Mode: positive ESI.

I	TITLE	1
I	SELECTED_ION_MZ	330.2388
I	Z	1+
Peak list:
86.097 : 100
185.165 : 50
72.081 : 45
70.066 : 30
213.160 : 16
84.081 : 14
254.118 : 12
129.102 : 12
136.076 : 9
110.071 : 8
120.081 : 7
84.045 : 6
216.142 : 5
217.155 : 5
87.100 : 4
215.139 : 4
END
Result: Likely formula C16H31N3O4 ([M+H]+, ion C16H32N3O4+). Confidence 0.98. Elutes at 141 s.
Ranked candidates for C16H31N3O4 [M+H]+: 0.11 Leu-Val-Val, CC(C)CC(N)C(=O)NC(C(=O)NC(C(=O)O)C(C)C)C(C)C; 0.05 Ile-Val-Val, CCC(C)C(N)C(=O)NC(C(=O)NC(C(=O)O)C(C)C)C(C)C; 0.05 Val-Ile-Val, CCC(C)C(NC(=O)C(N)C(C)C)C(=O)NC(C(=O)O)C(C)C; 0.03 Val-Leu-Val, CC(C)CC(NC(=O)C(N)C(C)C)C(=O)NC(C(=O)O)C(C)C; 0.76 other
Peak assignments: 70.066: C4H8N+; 72.081: C4H10N+; 84.045: C4H6NO+; 84.081: C5H10N+; 86.097: C5H12N+; 110.071: C5H8N3+; 120.081: C8H10N+; 136.076: C8H10NO+; 185.165: C10H21N2O+; 213.160: C11H21N2O2+; 215.139: C10H19N2O3+; 217.155: C10H21N2O3+

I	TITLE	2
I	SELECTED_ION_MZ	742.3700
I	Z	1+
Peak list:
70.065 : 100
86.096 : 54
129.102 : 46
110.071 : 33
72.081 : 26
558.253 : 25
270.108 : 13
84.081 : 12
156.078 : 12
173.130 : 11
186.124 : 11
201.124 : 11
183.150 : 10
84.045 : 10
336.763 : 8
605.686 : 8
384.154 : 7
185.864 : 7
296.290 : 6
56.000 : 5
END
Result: Likely formula C31H51N9O12 ([M+H]+, ion C31H52N9O12+). A better scan would help confirm this. Confidence 0.74. Elutes at 138 s.
Peak assignments: 70.065: C4H8N+; 72.081: C4H10N+; 84.045: C4H6NO+; 84.081: C5H10N+; 86.096: C5H12N+; 110.071: C5H8N3+; 156.078: C6H10N3O2+; 173.130: C8H17N2O2+; 183.150: C10H19N2O+; 186.124: C8H16N3O2+; 201.124: C9H17N2O3+; 270.108: C11H16N3O5+; 384.154: C16H18N9O3+

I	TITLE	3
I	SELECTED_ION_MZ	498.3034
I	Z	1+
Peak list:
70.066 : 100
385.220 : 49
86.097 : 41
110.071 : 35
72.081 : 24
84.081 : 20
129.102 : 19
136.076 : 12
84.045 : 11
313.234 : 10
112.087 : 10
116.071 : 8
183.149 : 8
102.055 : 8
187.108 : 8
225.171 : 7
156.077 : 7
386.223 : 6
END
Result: Small ions: 156.077 C6H10N3O2+, 136.076 C8H10NO+, 116.071 C5H10NO2+, 112.087 C5H10N3+, 110.071 C5H8N3+, 102.055 C4H8NO2+, 86.097 C5H12N+, 84.081 C5H10N+, 84.045 C4H6NO+, 72.081 C4H10N+, 70.066 C4H8N+. Often a marker: 110.071 (histidine immonium), 86.097 (leucine or isoleucine immonium), 84.081 (lysine or pipecolate immonium); isomers are possible. Elutes at 140 s.

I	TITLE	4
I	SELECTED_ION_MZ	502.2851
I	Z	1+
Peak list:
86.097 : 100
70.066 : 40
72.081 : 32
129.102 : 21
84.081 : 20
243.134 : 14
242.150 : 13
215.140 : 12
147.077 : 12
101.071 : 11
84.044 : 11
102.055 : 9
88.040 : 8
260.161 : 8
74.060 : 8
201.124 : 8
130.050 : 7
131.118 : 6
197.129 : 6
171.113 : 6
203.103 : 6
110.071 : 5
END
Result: Best ion formula, uncertain: C22H40N5O8+. Confidence 0.68. Elutes at 136 s.
Peak assignments: 70.066: C4H8N+; 72.081: C4H10N+; 74.060: C3H8NO+; 84.044: C4H6NO+; 84.081: C5H10N+; 86.097: C5H12N+; 88.040: C3H6NO2+; 101.071: C4H9N2O+; 102.055: C4H8NO2+; 110.071: C5H8N3+; 130.050: C5H8NO3+; 131.118: C6H15N2O+; 147.077: C5H11N2O3+; 171.113: C8H15N2O2+; 197.129: C10H17N2O2+; 201.124: C9H17N2O3+; 203.103: C8H15N2O4+; 215.140: C10H19N2O3+; 242.150: C11H20N3O3+; 243.134: C11H19N2O4+; 260.161: C11H22N3O4+

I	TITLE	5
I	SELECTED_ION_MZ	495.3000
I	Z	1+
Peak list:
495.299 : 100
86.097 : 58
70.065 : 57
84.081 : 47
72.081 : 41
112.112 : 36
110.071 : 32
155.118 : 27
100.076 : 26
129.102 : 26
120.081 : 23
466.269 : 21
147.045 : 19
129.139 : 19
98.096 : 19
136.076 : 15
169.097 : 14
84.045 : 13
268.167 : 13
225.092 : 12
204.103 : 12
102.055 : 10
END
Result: Tentative formulas, best first: C25H43N4O4S+ (88% of fragment height). The first would be C25H42N4O4S as [M+H]+. Assuming C25H43N4O4S+: fragment formulas: 225.092 C15H13O2+, 204.103 C12H14NO2+, 169.097 C8H13N2O2+, 155.118 C8H15N2O+, 147.045 C9H7O2+, 136.076 C8H10NO+, 129.139 C7H17N2+, 120.081 C8H10N+, 112.112 C7H14N+, 110.071 C5H8N3+, 102.055 C4H8NO2+, 100.076 C5H10NO+, 98.096 C6H12N+, 86.097 C5H12N+, 84.081 C5H10N+, 84.045 C4H6NO+, 72.081 C4H10N+, 70.065 C4H8N+. Elutes at 139 s.

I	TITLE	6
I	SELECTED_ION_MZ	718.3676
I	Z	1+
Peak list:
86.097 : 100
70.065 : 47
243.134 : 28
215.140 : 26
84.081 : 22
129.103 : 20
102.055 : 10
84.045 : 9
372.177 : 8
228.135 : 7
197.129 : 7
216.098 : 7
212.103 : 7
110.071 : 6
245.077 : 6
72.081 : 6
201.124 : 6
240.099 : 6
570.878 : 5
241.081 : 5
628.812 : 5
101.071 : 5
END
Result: Small ions: 110.071 C5H8N3+, 102.055 C4H8NO2+, 86.097 C5H12N+, 84.081 C5H10N+, 84.045 C4H6NO+, 72.081 C4H10N+, 70.065 C4H8N+. Often a marker: 86.097 (leucine or isoleucine immonium), 84.081 (lysine or pipecolate immonium), 70.065 (proline immonium); isomers are possible. Tentative formulas, best first: C38H53N3NaO9+ (94% of fragment height). Elutes at 138 s.

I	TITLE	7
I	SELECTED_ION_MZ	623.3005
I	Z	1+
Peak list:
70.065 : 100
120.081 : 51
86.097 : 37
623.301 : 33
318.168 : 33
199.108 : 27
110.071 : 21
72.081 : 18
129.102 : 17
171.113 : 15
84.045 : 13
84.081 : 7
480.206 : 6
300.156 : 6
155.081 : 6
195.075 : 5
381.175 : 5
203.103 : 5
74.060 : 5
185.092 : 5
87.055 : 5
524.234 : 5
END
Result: Likely formula C28H42N6O10 ([M+H]+, ion C28H43N6O10+). A better scan would help confirm this. Confidence 0.82. Elutes at 142 s.
Peak assignments: 70.065: C4H8N+; 72.081: C4H10N+; 74.060: C3H8NO+; 84.045: C4H6NO+; 84.081: C5H10N+; 86.097: C5H12N+; 87.055: C3H7N2O+; 110.071: C5H8N3+; 120.081: C8H10N+; 155.081: C7H11N2O2+; 171.113: C8H15N2O2+; 185.092: C8H13N2O3+; 199.108: C9H15N2O3+; 203.103: C8H15N2O4+; 300.156: C13H22N3O5+; 381.175: C16H29O10+; 524.234: C23H34N5O9+; 623.301: C28H43N6O10+ precursor

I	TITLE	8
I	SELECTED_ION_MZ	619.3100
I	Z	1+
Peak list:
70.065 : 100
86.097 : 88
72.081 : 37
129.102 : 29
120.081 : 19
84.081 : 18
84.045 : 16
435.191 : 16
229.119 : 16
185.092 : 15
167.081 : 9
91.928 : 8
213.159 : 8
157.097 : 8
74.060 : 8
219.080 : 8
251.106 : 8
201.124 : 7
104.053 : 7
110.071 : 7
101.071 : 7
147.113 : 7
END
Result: Small ions: 157.097 C7H13N2O2+, 147.113 C6H15N2O2+, 120.081 C8H10N+, 110.071 C5H8N3+, 101.071 C4H9N2O+, 86.097 C5H12N+, 84.081 C5H10N+, 84.045 C4H6NO+, 74.060 C3H8NO+, 72.081 C4H10N+, 70.065 C4H8N+. Often a marker: 120.081 (phenylalanine immonium), 86.097 (leucine or isoleucine immonium), 84.081 (lysine or pipecolate immonium); isomers are possible. Elutes at 137 s.

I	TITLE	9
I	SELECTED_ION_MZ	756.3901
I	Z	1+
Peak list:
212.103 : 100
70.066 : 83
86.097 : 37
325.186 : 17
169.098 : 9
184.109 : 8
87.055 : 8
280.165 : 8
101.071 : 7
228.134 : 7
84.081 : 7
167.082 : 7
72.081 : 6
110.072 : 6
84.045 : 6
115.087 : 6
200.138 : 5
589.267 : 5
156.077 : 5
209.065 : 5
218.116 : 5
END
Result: Likely formula C32H53N9O12 ([M+H]+, ion C32H54N9O12+). A better scan would help confirm this. Confidence 0.85. Elutes at 137 s.
Peak assignments: 70.066: C4H8N+; 72.081: C4H10N+; 84.045: C4H6NO+; 84.081: C5H10N+; 86.097: C5H12N+; 87.055: C3H7N2O+; 101.071: C4H9N2O+; 110.072: C5H8N3+; 115.087: C5H11N2O+; 156.077: C6H10N3O2+; 167.082: C8H11N2O2+; 169.098: C8H13N2O2+; 184.109: C8H14N3O2+; 212.103: C9H14N3O3+; 218.116: C9H12N7+; 228.134: C10H18N3O3+; 280.165: C14H22N3O3+

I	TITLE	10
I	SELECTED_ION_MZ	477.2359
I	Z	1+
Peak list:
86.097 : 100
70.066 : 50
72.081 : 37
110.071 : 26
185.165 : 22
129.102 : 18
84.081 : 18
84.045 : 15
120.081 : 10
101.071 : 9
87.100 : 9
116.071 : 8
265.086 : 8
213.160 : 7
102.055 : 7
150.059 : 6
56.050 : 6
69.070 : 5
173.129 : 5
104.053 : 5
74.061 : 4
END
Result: Best ion formula, uncertain: C20H37N4O7S+. A better scan would help confirm this. Confidence 0.57. Elutes at 141 s.
Peak assignments: 56.050: C3H6N+; 69.070: C5H9+; 70.066: C4H8N+; 72.081: C4H10N+; 74.061: C3H8NO+; 84.045: C4H6NO+; 84.081: C5H10N+; 86.097: C5H12N+; 101.071: C4H9N2O+; 102.055: C4H8NO2+; 104.053: C4H10NS+; 110.071: C5H8N3+; 116.071: C5H10NO2+; 120.081: C8H10N+; 150.059: C5H12NO2S+; 173.129: C8H17N2O2+; 185.165: C10H21N2O+; 213.160: C11H21N2O2+; 265.086: C9H17N2O5S+

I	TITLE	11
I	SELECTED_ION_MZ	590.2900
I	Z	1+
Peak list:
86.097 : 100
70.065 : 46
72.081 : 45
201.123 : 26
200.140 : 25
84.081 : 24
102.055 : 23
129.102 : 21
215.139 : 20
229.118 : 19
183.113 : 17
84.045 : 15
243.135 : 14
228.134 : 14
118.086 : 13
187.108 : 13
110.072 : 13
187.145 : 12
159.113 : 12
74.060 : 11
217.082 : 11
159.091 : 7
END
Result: Small ions: 159.113 C7H15N2O2+, 159.091 C10H11N2+, 118.086 C5H12NO2+, 110.072 C5H8N3+, 102.055 C4H8NO2+, 86.097 C5H12N+, 84.081 C5H10N+, 84.045 C4H6NO+, 74.060 C3H8NO+, 72.081 C4H10N+, 70.065 C4H8N+. Often a marker: 86.097 (leucine or isoleucine immonium), 84.081 (lysine or pipecolate immonium), 70.065 (proline immonium); isomers are possible. Elutes at 137 s.

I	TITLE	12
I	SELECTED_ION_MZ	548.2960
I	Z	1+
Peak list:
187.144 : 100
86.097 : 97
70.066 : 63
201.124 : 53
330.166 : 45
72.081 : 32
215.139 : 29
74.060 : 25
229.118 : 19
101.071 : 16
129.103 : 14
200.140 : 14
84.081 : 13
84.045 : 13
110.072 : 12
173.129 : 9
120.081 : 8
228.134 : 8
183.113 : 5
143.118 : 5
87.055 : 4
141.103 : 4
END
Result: Small ions: 120.081 C8H10N+, 110.072 C5H8N3+, 101.071 C4H9N2O+, 86.097 C5H12N+, 84.081 C5H10N+, 84.045 C4H6NO+, 74.060 C3H8NO+, 72.081 C4H10N+, 70.066 C4H8N+. Often a marker: 86.097 (leucine or isoleucine immonium), 70.066 (proline immonium); isomers are possible. Tentative formulas, best first: C28H42N3O8+ (97% of fragment height). Elutes at 138 s.

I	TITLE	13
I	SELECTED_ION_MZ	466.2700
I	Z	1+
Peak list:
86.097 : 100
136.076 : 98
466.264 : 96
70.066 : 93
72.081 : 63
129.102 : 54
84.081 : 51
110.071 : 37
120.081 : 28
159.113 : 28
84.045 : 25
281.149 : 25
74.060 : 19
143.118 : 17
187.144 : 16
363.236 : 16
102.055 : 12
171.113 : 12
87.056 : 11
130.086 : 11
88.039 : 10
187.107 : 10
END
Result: Tentative formulas, best first: C27H36N3O4+ (96% of fragment height). The first would be C27H35N3O4 as [M+H]+. Assuming C27H36N3O4+: main product ions: 281.149 C14H21N2O4+, 187.144 C9H19N2O2+, 187.107 C8H15N2O3+, 171.113 C8H15N2O2+, 159.113 C7H15N2O2+, 143.118 C7H15N2O+, 136.076 C8H10NO+, 130.086 C6H12NO2+, 120.081 C8H10N+, 110.071 C5H8N3+, 102.055 C4H8NO2+, 88.039 C3H6NO2+, 87.056 C3H7N2O+, 86.097 C5H12N+, 84.081 C5H10N+, 84.045 C4H6NO+, 74.060 C3H8NO+, 72.081 C4H10N+, 70.066 C4H8N+. Elutes at 140 s.

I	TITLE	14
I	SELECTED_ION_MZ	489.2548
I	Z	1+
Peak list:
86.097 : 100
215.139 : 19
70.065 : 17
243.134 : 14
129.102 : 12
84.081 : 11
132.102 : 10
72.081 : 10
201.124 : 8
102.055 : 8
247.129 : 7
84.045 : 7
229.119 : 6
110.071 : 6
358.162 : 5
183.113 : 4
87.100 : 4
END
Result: Likely formula C21H36N4O9 ([M+H]+, ion C21H37N4O9+). Likely class: Polypeptides. Confidence 0.88. Elutes at 143 s.
Peak assignments: 70.065: C4H8N+; 72.081: C4H10N+; 84.045: C4H6NO+; 84.081: C5H10N+; 86.097: C5H12N+; 102.055: C4H8NO2+; 110.071: C5H8N3+; 132.102: C6H14NO2+; 183.113: C9H15N2O2+; 201.124: C9H17N2O3+; 215.139: C10H19N2O3+; 229.119: C10H17N2O4+; 243.134: C11H19N2O4+; 247.129: C10H19N2O5+; 358.162: C15H24N3O7+

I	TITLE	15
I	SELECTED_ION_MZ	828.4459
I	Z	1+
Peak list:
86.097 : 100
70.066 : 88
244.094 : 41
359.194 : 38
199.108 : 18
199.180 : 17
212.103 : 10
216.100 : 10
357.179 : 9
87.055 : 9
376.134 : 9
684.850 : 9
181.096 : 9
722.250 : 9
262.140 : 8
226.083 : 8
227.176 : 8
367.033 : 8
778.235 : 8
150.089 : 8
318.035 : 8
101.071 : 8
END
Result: Best ion formula, uncertain: C36H62N9O13+. Likely class: Polypeptides. Confidence 0.71. Elutes at 140 s.
Peak assignments: 70.066: C4H8N+; 86.097: C5H12N+; 87.055: C3H7N2O+; 101.071: C4H9N2O+; 199.108: C9H15N2O3+; 199.180: C11H23N2O+; 212.103: C9H14N3O3+; 216.100: C9H10N7+; 227.176: C12H23N2O2+; 262.140: C10H20N3O5+

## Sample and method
Organism: Mus musculus
MS platform: Q Exactive
Run details: method: reverse phase C18, positive ESI, Q Exactive; extract: methanol-water (1:1)
Title: ABX 3D Mouse Plates 1-16
